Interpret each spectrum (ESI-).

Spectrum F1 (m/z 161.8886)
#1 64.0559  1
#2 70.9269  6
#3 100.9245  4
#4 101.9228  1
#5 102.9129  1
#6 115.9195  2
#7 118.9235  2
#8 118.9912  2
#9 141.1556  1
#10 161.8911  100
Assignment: Reads as inorganic or metal-containing ion. (p = 0.65) The spectrum may be mixed. RT = 27.4 min CE 21.5.

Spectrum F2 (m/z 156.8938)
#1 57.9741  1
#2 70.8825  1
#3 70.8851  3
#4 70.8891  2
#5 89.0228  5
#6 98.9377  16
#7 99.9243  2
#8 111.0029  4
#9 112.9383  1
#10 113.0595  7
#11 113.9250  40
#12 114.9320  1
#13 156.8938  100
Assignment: Reads as inorganic or metal-containing ion. (p = 0.80) The spectrum may be mixed. RT = 27.4 min CE 21.5.

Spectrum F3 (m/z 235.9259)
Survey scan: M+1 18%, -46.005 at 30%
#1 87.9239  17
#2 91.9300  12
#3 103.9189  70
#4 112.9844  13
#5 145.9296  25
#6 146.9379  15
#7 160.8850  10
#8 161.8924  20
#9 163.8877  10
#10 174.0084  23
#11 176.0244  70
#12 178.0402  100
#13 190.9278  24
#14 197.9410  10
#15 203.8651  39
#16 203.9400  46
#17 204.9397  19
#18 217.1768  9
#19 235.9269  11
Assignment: Reads as inorganic or metal-containing ion. (p = 0.80). RT = 27.5 min CE 21.5.

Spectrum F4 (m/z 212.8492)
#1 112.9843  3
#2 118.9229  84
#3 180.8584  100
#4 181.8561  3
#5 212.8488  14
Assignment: Reads as inorganic or metal-containing ion. (p = 0.80) The spectrum may be mixed. RT = 27.5 min CE 21.5.

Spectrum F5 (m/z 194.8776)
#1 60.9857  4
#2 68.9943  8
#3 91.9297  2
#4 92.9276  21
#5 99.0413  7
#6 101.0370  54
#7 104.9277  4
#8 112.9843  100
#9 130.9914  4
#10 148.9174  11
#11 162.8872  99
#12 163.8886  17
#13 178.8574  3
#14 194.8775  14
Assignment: Reads as inorganic or metal-containing ion. (p = 0.80) The spectrum may be mixed. RT = 27.4 min CE 21.5.

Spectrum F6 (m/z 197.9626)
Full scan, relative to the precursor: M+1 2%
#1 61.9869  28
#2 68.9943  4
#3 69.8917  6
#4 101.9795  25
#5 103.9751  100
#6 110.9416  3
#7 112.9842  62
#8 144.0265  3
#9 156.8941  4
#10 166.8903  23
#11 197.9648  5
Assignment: Reads as inorganic or metal-containing ion. (p = 0.80). RT = 27.4 min CE 21.5.

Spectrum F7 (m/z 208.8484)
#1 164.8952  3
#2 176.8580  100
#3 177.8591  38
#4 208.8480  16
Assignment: Reads as inorganic or metal-containing ion. (p = 0.80). RT = 27.5 min CE 21.5.

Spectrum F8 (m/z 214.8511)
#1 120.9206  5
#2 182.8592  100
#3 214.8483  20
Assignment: Reads as inorganic or metal-containing ion. A better scan would help confirm this. (p = 0.78) The spectrum may be mixed. RT = 27.5 min CE 21.5.

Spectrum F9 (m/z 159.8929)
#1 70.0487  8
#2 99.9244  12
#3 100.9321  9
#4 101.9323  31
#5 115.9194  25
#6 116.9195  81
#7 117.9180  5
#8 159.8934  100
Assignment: Reads as inorganic or metal-containing ion. (p = 0.80) The spectrum may be mixed. RT = 27.4 min CE 21.5.

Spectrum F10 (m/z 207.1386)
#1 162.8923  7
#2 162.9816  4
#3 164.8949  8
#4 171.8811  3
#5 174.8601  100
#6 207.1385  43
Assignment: Reads as inorganic or metal-containing ion. (p = 0.80) The spectrum may be mixed. RT = 27.5 min CE 21.5.

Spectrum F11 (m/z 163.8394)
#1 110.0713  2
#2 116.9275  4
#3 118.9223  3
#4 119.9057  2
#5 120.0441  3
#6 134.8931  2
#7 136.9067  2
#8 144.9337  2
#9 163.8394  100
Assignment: Reads as inorganic or metal-containing ion. (p = 0.80). RT = 27.4 min CE 21.5.

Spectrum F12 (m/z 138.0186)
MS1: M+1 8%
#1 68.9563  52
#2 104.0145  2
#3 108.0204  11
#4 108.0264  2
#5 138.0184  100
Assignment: Reads as inorganic or metal-containing ion. A better scan would help confirm this. (p = 0.78). RT = 27.5 min CE 21.5.

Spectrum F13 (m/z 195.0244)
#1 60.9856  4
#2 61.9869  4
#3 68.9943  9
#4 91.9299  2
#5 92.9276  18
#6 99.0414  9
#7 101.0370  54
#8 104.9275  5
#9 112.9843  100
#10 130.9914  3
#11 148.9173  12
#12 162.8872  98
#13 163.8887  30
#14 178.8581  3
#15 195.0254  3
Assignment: Reads as inorganic or metal-containing ion. (p = 0.80) The spectrum may be mixed. RT = 27.4 min CE 21.5.

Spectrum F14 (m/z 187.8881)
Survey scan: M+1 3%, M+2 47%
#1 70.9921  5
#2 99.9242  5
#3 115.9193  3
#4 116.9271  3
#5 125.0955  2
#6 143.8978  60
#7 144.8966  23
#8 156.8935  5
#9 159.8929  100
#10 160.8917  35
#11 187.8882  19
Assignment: Reads as inorganic or metal-containing ion. (p = 0.80). RT = 27.4 min CE 21.5.

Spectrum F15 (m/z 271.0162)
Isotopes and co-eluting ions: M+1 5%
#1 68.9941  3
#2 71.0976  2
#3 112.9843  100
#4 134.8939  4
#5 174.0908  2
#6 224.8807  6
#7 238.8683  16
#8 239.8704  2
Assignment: Reads as inorganic or metal-containing ion. (p = 0.80). RT = 27.4 min CE 21.5.

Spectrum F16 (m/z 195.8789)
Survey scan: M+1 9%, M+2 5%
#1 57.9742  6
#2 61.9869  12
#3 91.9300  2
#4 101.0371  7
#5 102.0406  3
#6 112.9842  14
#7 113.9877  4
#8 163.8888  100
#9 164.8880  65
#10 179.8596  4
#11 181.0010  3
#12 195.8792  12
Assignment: Reads as inorganic or metal-containing ion. (p = 0.80). RT = 27.5 min CE 21.5.

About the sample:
Sample origin: Solanum lycopersicum
Instrument: Thermo Q Exactive Plus Orbitrap
Method: C30 reversed phase, negative mode
Material: roots
Strain: Moneymaker
Treatment: control (no waterlogging)
Extract: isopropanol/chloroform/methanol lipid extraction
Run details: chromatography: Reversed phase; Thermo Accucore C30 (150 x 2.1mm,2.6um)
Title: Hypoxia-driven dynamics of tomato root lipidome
